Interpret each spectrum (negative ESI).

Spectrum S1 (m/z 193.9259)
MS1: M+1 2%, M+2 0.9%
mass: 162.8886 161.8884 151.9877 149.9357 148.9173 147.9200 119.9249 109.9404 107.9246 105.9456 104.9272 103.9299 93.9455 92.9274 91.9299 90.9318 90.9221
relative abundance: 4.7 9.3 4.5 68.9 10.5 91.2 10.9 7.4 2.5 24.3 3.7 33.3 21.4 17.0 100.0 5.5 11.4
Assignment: Reads as inorganic or metal-containing ion. tR 24.7 min. CE 21.5.

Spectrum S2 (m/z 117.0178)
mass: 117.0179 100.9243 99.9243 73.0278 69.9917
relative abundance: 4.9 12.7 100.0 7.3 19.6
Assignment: Reads as inorganic or metal-containing ion. The spectrum may be mixed. tR 24.7 min. CE 21.5.

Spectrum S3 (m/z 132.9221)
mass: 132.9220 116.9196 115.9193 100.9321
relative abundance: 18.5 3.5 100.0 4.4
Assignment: Reads as inorganic or metal-containing ion. This scan alone may not settle the call. tR 24.7 min. CE 21.5.

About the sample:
Organism: Solanum lycopersicum
MS platform: Thermo Q Exactive Plus Orbitrap
Method: C30 reversed phase, negative mode
Treatment: hypoxia (48 h waterlogging)
Material: roots
Strain: Moneymaker
Extract: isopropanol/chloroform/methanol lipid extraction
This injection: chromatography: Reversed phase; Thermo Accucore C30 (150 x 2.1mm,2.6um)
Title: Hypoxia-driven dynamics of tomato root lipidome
